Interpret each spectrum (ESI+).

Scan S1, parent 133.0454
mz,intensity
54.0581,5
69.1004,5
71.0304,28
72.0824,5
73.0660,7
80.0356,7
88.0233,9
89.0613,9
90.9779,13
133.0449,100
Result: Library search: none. No formula scored well. Losses from the precursor: CH3NO to 88.0233. Small ions: 73.0660 C4H9O+. Retention 3.7 min.

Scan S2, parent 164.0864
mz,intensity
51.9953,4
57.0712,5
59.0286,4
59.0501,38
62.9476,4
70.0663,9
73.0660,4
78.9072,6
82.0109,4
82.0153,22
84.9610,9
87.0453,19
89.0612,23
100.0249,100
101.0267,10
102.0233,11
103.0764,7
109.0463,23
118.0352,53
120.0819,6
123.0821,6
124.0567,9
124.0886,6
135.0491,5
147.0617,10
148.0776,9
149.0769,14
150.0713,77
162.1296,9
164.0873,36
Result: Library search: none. No formula scored well. Small ions: 123.0821 C8H11O+, 89.0612 C4H9O2+, 70.0663 C4H8N+, 59.0501 C3H7O+. Retention 3.7 min.

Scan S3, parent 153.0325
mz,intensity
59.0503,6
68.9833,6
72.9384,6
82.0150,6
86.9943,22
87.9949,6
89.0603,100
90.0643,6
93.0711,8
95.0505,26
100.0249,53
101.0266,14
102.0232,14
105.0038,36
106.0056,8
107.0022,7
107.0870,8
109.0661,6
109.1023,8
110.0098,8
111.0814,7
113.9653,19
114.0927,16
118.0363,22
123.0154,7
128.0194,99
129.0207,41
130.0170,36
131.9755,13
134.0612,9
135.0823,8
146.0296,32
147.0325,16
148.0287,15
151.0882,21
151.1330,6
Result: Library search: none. No formula scored well. Small ions: 89.0603 C4H9O2+, 59.0503 C3H7O+. Retention 3.7 min.

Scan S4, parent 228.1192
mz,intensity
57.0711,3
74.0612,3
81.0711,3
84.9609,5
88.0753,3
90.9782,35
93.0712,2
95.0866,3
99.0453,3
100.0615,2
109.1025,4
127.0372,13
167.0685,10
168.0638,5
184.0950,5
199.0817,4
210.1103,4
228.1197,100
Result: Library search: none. Candidate ion formulas, none certain: C9H19NNaO4+ 0.11. Losses from the precursor: H2O to 210.1103. Small ions: 109.1025 C8H13+, 95.0866 C7H11+, 93.0712 C7H9+, 88.0753 C4H10NO+, 81.0711 C6H9+, 74.0612 C3H8NO+, 57.0711 C4H9+. Retention 3.7 min.

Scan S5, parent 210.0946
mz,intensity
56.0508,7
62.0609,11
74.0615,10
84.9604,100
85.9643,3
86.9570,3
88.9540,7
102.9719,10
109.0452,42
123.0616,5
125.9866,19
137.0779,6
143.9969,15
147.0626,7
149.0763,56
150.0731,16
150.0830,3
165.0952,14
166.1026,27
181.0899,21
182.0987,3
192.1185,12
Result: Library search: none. No formula scored well. Losses from the precursor: C2H4O2 to 150.0731. Small ions: 74.0615 C3H8NO+, 56.0508 C3H6N+. Retention 3.8 min.

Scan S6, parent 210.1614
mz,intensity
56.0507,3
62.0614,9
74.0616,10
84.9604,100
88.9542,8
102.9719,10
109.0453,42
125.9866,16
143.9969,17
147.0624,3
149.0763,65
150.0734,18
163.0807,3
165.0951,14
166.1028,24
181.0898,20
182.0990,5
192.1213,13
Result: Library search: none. No formula scored well. Small ions: 74.0616 C3H8NO+, 62.0614 C2H8NO+. Retention 3.8 min.

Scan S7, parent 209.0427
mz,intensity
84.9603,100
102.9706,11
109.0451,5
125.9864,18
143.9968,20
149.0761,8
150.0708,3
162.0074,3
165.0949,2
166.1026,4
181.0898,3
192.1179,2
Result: Reads as inorganic or metal-containing ion. Retention 4.0 min.

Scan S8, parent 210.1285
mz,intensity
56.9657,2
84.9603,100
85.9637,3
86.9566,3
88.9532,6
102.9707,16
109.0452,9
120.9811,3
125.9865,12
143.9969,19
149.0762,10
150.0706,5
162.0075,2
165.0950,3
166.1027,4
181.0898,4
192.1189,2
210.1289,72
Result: Probably not a sample metabolite as such: calcium adduct ion, CaC11H22O+. Retention 4.3 min.

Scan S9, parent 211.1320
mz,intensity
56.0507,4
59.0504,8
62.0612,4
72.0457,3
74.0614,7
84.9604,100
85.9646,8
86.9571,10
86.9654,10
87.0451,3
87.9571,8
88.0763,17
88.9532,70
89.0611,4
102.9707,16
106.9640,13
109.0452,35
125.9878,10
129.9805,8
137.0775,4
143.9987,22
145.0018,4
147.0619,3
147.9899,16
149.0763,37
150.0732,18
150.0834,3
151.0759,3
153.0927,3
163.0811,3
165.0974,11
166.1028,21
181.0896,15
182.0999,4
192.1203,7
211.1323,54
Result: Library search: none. No formula scored well. Small ions: 88.0763 C4H10NO+, 74.0614 C3H8NO+, 59.0504 C3H7O+. Retention 4.5 min.

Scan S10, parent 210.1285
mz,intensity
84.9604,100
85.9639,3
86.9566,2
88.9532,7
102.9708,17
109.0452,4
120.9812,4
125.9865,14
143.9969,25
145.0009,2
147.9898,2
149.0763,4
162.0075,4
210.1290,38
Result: Probably not a sample metabolite as such: calcium adduct ion, CaC11H22O+. Retention 4.8 min.

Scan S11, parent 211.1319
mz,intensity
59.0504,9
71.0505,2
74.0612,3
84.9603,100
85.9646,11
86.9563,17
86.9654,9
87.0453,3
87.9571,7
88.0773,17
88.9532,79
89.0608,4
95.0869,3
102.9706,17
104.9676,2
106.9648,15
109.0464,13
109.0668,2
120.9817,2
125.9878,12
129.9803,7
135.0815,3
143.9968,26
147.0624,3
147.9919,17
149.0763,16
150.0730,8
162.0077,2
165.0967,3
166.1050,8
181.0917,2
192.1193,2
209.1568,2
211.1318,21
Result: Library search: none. No formula scored well. Small ions: 88.0773 C4H10NO+, 59.0504 C3H7O+. Retention 5.4 min.

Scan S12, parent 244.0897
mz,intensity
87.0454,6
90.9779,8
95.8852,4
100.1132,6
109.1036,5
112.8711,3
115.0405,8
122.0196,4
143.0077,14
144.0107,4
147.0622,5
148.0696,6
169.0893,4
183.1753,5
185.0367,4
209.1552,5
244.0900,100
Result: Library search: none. No formula scored well. Small ions: 87.0454 C4H7O2+. Retention 5.5 min.

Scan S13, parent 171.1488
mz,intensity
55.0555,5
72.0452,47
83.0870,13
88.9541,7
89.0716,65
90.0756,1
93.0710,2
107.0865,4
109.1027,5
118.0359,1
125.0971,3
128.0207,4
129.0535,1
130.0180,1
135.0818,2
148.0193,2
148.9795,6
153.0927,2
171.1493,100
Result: [M+H]+ of C9H18N2O; best candidate, uncertain: 3-Cyclohexyl-1,1-dimethylurea, CN(C)C(=O)NC1CCCCC1. Retention 5.6 min.
Chance of each structure for C9H18N2O [M+H]+: 3-Cyclohexyl-1,1-dimethylurea, CN(C)C(=O)NC1CCCCC1 0.64; not listed 0.36

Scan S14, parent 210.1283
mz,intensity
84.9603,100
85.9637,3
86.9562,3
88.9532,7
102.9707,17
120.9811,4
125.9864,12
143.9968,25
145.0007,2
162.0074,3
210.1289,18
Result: Probably not a sample metabolite as such: calcium adduct ion, CaC11H22O+. Retention 5.7 min.

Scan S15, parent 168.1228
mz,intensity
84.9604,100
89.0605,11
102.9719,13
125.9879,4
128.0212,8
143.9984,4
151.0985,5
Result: Composition C6H18NO4+; not identified further. Much of the strong signal is not assigned to this ion. Retention 6.0 min.

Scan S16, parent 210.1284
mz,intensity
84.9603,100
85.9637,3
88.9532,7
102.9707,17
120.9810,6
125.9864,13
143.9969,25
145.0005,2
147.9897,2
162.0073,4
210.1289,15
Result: Probably not a sample metabolite as such: calcium adduct ion, CaC11H22O+. Retention 6.0 min.

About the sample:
Species named by the depositors: Law enforcement seizures, Powder
Extract: methanol
Material: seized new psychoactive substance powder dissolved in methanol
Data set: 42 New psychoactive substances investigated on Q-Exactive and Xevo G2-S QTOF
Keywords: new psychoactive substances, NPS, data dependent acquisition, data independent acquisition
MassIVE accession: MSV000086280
